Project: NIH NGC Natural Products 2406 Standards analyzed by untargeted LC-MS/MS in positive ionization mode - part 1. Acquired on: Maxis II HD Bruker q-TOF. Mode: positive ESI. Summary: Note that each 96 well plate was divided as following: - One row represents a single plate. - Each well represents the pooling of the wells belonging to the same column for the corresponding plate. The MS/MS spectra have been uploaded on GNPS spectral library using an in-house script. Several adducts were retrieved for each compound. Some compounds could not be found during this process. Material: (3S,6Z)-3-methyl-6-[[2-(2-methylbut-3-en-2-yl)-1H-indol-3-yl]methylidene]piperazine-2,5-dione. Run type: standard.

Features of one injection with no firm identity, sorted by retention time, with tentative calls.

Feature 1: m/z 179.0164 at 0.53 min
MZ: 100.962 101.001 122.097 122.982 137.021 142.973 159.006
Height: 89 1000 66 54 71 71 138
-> Best ion formula, uncertain: C4H12NaO2S2+. A better scan would help confirm this. Confidence 0.55.
Annotated peaks: 101.001: C2H6NaOS+

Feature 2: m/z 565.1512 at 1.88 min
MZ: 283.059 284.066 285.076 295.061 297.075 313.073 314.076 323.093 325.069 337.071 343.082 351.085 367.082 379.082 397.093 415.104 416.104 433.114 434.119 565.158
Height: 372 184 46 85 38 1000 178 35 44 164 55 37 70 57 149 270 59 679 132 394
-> Tentatively O=c1cc(-c2ccc(O)cc2)oc2c(C3OC(CO)C(O)C(O)C3OC3OC(CO)C(O)C3O)c(O)cc(O)c12 or a related isomer (C26H28O14, [M+H]+). Confidence 0.52.
Annotated peaks: 283.059: C16H11O5+; 285.076: C16H13O5+; 295.061: C17H11O5+; 325.069: C18H13O6+; 337.071: C19H13O6+; 379.082: C14H19O12+; 433.114: C21H21O10+; 565.158: C26H29O14+ (precursor)
Candidates for C26H28O14 [M+H]+, with the chance of each: Isovitexin 2''-O-arabinoside, O=c1cc(-c2ccc(O)cc2)oc2cc(O)c(C3OC(CO)C(O)C(O)C3OC3OCC(O)C(O)C3O)c(O)c12 10%; O=c1cc(-c2ccc(O)cc2)oc2c(C3OC(CO)C(O)C(O)C3OC3OCC(O)C(O)C3O)c(O)cc(O)c12 6%; O=c1cc(-c2ccc(O)cc2)oc2c(C3OC(CO)C(O)C(O)C3OC3OC(CO)C(O)C3O)c(O)cc(O)c12 4%; something else 80%

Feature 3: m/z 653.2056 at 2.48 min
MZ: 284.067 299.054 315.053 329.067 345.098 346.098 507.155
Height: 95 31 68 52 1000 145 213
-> Tentatively 3',4',5'-Trimethoxytricetin 7-[rhamnosyl-(1->6)-glucoside], COc1cc(-c2cc(=O)c3c(O)cc(OC4OC(COC5OC(C)C(O)C(O)C5O)C(O)C(O)C4O)cc3o2)cc(OC)c1OC or a related isomer (C30H36O16, [M+H]+). Confidence 0.58.
Annotated peaks: 315.053: C9H15O12+; 345.098: C18H17O7+

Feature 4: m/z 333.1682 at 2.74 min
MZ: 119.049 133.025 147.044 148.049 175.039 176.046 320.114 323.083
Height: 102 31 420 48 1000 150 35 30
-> Likely formula C19H24O5 ([M+H]+, ion C19H25O5+). Confidence 0.77.
Annotated peaks: 119.049: C8H7O+; 147.044: C9H7O2+; 175.039: C10H7O3+

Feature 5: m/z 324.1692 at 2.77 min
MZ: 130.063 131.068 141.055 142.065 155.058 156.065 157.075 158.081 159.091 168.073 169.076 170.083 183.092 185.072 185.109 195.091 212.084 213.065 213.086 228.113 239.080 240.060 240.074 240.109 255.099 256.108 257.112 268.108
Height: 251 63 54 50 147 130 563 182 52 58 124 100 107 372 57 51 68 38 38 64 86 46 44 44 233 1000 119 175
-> Likely neoechinulin A, C=CC(C)(C)c1[nH]c2ccccc2c1C=C1NC(=O)C(C)NC1=O (C19H21N3O2, [M+H]+). Confidence 0.78.
Annotated peaks: 130.063: C9H8N+ indolylmethyl (quinolinium); 142.065: C10H8N+; 155.058: C10H7N2+; 157.075: C10H9N2+; 159.091: C10H11N2+; 169.076: C11H9N2+; 183.092: C12H11N2+; 185.072: C11H9N2O+; 185.109: C12H13N2+; 195.091: C13H11N2+; 228.113: C13H14N3O+; 239.080: C14H11N2O2+; 240.074: C13H10N3O2+; 256.108: C14H14N3O2+ (piece *c1[nH]c2ccccc2c1C=C1NC(=O)C(C)NC1=O); 268.108: C15H14N3O2+
Candidates for C19H21N3O2 [M+H]+, with the chance of each: neoechinulin A, C=CC(C)(C)c1[nH]c2ccccc2c1C=C1NC(=O)C(C)NC1=O 78%; something else 22%

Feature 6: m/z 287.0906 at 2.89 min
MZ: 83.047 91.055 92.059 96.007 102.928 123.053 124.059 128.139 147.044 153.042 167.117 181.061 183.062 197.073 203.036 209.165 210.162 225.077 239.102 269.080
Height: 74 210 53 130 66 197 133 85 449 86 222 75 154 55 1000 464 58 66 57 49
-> Likely formula C16H14O5 ([M+H]+, ion C16H15O5+). Much of the strong signal is not assigned to this ion.

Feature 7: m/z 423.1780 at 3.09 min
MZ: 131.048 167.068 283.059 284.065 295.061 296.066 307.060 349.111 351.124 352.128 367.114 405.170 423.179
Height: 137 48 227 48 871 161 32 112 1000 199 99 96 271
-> Likely formula C25H26O6 ([M+H]+, ion C25H27O6+). Confidence 0.82.
Annotated peaks: 131.048: C9H7O+; 167.068: C9H11O3+; 283.059: C16H11O5+; 295.061: C17H11O5+; 351.124: C21H19O5+; 367.114: C21H19O6+; 405.170: C25H25O5+; 423.179: C25H27O6+ (precursor)

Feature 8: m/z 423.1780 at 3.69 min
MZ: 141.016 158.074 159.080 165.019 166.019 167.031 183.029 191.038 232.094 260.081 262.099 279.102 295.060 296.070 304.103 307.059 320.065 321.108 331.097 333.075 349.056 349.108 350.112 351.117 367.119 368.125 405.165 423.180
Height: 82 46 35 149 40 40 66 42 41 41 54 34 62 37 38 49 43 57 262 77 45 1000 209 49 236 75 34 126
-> Best ion formula, uncertain: C25H27O6+. A better scan would help confirm this. Confidence 0.76.
Annotated peaks: 141.016: C6H5O4+; 165.019: C8H5O4+; 183.029: C8H7O5+; 295.060: C17H11O5+; 307.059: C18H11O5+; 349.108: C21H17O5+; 367.119: C21H19O6+; 423.180: C25H27O6+ (precursor)

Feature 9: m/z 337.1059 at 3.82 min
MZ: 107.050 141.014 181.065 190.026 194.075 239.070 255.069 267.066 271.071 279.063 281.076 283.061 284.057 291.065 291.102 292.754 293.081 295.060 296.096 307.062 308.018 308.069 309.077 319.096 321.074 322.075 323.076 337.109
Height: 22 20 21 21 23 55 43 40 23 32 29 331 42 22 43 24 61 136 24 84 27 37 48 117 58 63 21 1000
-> Tentatively Alpinumisoflavone, CC1(C)C=Cc2c(cc3occ(-c4ccc(O)cc4)c(=O)c3c2O)O1 or a related isomer (C20H16O5, [M+H]+). Confidence 0.52.
Annotated peaks: 107.050: C7H7O+; 181.065: C13H9O+; 239.070: C15H11O3+; 267.066: C16H11O4+; 279.063: C17H11O4+; 283.061: C16H11O5+; 291.065: C18H11O4+; 291.102: C19H15O3+; 293.081: C18H13O4+; 295.060: C17H11O5+; 307.062: C18H11O5+; 309.077: C18H13O5+; 319.096: C20H15O4+; 321.074: C19H13O5+; 337.109: C20H17O5+ (precursor)
Candidates, with the chance of each: Alpinumisoflavone, CC1(C)C=Cc2c(cc3occ(-c4ccc(O)cc4)c(=O)c3c2O)O1 as [M+H]+ 41%; CCC1C=Cc2c(cc3occ(-c4ccc(O)cc4)c(=O)c3c2O)O1 as [M+H]+ 4%; erythrinin c, CC(C)(O)C1Cc2c(cc3occ(-c4ccc(O)cc4)c(=O)c3c2O)O1 as [M+H-H2O]+ 3%; Carpachromene, CC1(C)C=Cc2c(cc3oc(-c4ccc(O)cc4)cc(=O)c3c2O)O1 as [M+H]+ 3%; something else 49%

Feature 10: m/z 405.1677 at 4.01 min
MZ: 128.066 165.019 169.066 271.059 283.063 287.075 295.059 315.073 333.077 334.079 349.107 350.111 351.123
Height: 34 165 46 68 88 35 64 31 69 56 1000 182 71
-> Likely formula C25H24O5 ([M+H]+, ion C25H25O5+). Confidence 0.84.
Annotated peaks: 165.019: C8H5O4+; 169.066: C12H9O+; 271.059: C15H11O5+; 295.059: C17H11O5+; 333.077: C20H13O5+; 349.107: C21H17O5+; 351.123: C21H19O5+
Candidates for C25H24O5 [M+H]+, with the chance of each: osajin, CC(C)=CCc1c2c(c3occ(-c4ccc(O)cc4)c(=O)c3c1O)C=CC(C)(C)O2 21%; Isochandalone, CC(C)=CCc1c(O)cc2occ(-c3ccc4c(c3)C=CC(C)(C)O4)c(=O)c2c1O 7%; ulexone A, CC(C)=CCc1c(O)cc(O)c2c(=O)c(-c3ccc4c(c3)C=CC(C)(C)O4)coc12 4%; something else 68%

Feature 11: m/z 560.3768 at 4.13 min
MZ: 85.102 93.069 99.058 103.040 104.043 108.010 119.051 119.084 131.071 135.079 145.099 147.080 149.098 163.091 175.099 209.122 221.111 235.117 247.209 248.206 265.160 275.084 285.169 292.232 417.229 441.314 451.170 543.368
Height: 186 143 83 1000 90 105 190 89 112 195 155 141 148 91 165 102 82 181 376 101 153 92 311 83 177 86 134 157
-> Tentatively CCCCCCCCCc1ccc(OCCOCCOCCOCCOCCOCCOCC(=O)O)cc1 or a related isomer (C29H50O9, [M+NH4]+). A better scan would help confirm this. Confidence 0.51.
Annotated peaks: 85.102: C6H13+; 93.069: C7H9+; 103.040: C4H7O3+; 119.051: C8H7O+; 119.084: C9H11+; 131.071: C6H11O3+; 135.079: C9H11O+; 145.099: C11H13+; 147.080: C10H11O+; 149.098: C10H13O+; 235.117: C10H19O6+; 265.160: C19H21O+; 285.169: C15H25O5+
Candidates for C29H50O9 [M+NH4]+, with the chance of each: CCCCCCCCCc1ccc(OCCOCCOCCOCCOCCOCCOCC(=O)O)cc1 21%; CCC(C)CCC(CC)c1ccc(OCCOCCOCCOCCOCCOCCOCC(=O)O)cc1 8%; something else 71%

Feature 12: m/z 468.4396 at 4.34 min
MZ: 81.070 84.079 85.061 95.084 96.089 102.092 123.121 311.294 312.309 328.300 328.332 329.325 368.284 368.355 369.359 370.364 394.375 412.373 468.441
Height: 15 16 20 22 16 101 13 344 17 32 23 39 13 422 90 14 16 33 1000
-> Tentatively CCCCCCCCCCCCCCCCCC(=O)OCCN1C(C)(C)CC(O)CC1(C)C or a related isomer (C29H57NO3, [M+H]+). Confidence 0.59.
Annotated peaks: 95.084: C7H11+; 102.092: C5H12NO+; 311.294: C20H39O2+; 368.355: C23H46NO2+; 412.373: C25H50NO3+; 468.441: C29H58NO3+ (precursor)
Candidates for C29H57NO3 [M+H]+, with the chance of each: CCCCCCCCCCCCCCCCCC(=O)OCCN1C(C)(C)CC(O)CC1(C)C 59%; something else 41%

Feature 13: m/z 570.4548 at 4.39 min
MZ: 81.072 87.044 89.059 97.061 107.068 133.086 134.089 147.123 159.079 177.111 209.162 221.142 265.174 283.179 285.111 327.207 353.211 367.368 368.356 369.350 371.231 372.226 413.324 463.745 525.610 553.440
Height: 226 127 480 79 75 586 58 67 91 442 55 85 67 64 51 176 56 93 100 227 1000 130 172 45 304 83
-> Likely formula C29H60O9 ([M+NH4]+, ion C29H64NO9+). Likely class: Organooxygen compounds. A better scan would help confirm this. Confidence 0.88.
Annotated peaks: 87.044: C4H7O2+; 89.059: C4H9O2+; 133.086: C6H13O3+; 159.079: C11H11O+; 177.111: C8H17O4+; 371.231: C16H35O9+; 372.226: C15H34NO9+
Candidates for C29H60O9 [M+NH4]+, with the chance of each: CCCCCCCCCCCC(C)OCCOCCOCCOCCOCCOCCOCCOCCO 21%; CCCCCCCCCCCCCOCCOCCOCCOCCOCCOCCOCCOCCO 11%; CCCCCCCCCCC(CC)OCCOCCOCCOCCOCCOCCOCCOCCO (in silico) 3%; CCCCCCC(CCCCCC)OCCOCCOCCOCCOCCOCCOCCOCCO (in silico) 3%; something else 62%

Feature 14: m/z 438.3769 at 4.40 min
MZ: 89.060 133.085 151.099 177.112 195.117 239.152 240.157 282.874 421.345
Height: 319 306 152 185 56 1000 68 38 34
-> Likely formula C23H48O6 ([M+NH4]+, ion C23H52NO6+).

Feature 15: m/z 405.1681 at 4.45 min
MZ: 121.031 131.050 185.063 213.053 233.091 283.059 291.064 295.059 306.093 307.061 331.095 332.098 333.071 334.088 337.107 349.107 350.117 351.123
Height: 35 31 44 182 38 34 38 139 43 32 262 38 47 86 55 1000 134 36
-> [M+H]+ of C25H24O5; probably osajin, CC(C)=CCc1c2c(c3occ(-c4ccc(O)cc4)c(=O)c3c1O)C=CC(C)(C)O2 or a near isomer. Confidence 0.86.
Annotated peaks: 213.053: C13H9O3+; 295.059: C17H11O5+; 331.095: C21H15O4+; 333.071: C20H13O5+; 337.107: C20H17O5+; 349.107: C21H17O5+
Candidates for C25H24O5 [M+H]+, with the chance of each: osajin, CC(C)=CCc1c2c(c3occ(-c4ccc(O)cc4)c(=O)c3c1O)C=CC(C)(C)O2 44%; Warangalone, CC(C)=CCc1c2c(c(O)c3c(=O)c(-c4ccc(O)cc4)coc13)C=CC(C)(C)O2 3%; something else 53%

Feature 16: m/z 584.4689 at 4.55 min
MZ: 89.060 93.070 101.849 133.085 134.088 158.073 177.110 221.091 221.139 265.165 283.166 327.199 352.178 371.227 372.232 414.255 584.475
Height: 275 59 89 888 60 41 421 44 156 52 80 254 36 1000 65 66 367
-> Tentatively CCCCCCCCCCCCCCOCCOCCOCCOCCOCCOCCOCCOCCO or a related isomer (C30H62O9, [M+NH4]+). Confidence 0.54.
Annotated peaks: 89.060: C4H9O2+; 93.070: C7H9+; 133.085: C6H13O3+; 177.110: C8H17O4+; 221.139: C10H21O5+; 265.165: C12H25O6+; 327.199: C14H31O8+; 371.227: C16H35O9+; 584.475: C30H66NO9+ (precursor)
Candidates for C30H62O9 [M+NH4]+, with the chance of each: CCCCCCCCCCCCCCOCCOCCOCCOCCOCCOCCOCCOCCO 54%; something else 46%

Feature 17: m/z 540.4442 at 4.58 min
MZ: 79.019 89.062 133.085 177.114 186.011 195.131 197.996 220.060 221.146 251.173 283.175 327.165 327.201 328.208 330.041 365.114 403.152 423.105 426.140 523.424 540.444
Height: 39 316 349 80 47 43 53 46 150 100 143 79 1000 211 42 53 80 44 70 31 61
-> Likely formula C28H58O8 ([M+NH4]+, ion C28H62NO8+). Confidence 0.74.
Annotated peaks: 283.175: C12H27O7+; 327.201: C14H31O8+; 540.444: C28H62NO8+ (precursor)
Candidates for C28H58O8 [M+NH4]+, with the chance of each: CCCCCCCCCCCCCCOCCOCCOCCOCCOCCOCCOCCO 46%; CCCCCCCCCCCCC(C)OCCOCCOCCOCCOCCOCCOCCO (in silico) 3%; something else 51%

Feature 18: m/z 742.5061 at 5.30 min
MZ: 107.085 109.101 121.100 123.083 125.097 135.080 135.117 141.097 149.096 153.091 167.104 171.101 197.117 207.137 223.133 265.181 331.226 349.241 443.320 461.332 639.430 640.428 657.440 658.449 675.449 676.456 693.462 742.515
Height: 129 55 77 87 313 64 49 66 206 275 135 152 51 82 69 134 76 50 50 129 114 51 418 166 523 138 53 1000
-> Best ion formula, uncertain: C40H72NO11+. A better scan would help confirm this. Confidence 0.75.
Annotated peaks: 107.085: C8H11+; 109.101: C8H13+; 121.100: C9H13+; 125.097: C8H13O+; 135.080: C9H11O+; 135.117: C10H15+; 149.096: C10H13O+; 153.091: C9H13O2+; 167.104: C10H15O2+; 171.101: C9H15O3+; 197.117: C11H17O3+; 207.137: C13H19O2+; 223.133: C13H19O3+; 265.181: C16H25O3+; 331.226: C21H31O3+; 639.430: C39H59O7+; 657.440: C39H61O8+; 658.449: C35H64NO10+; 675.449: C39H63O9+; 676.456: C35H66NO11+; 693.462: C39H65O10+; 742.515: C40H72NO11+ (precursor)

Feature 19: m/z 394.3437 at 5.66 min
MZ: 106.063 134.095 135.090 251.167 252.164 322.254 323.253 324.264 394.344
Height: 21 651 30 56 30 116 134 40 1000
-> Tentatively DODPA, CC(C)(C)CC(C)(C)c1ccc(Nc2ccc(C(C)(C)CC(C)(C)C)cc2)cc1 (C28H43N, [M+H]+). Confidence 0.68.
Annotated peaks: 134.095: C9H12N+; 322.254: C23H32N+; 324.264: C23H34N+; 394.344: C28H44N+ (precursor)
Candidates for C28H43N [M+H]+, with the chance of each: DODPA, CC(C)(C)CC(C)(C)c1ccc(Nc2ccc(C(C)(C)CC(C)(C)C)cc2)cc1 68%; CCCCCC(C)(C)c1ccc(Nc2ccc(C(C)(C)CCCCC)cc2)cc1 12%; CCC(C)(C)C(C)(C)c1ccc(Nc2ccc(C(C)(C)C(C)(C)CC)cc2)cc1 4%; something else 16%
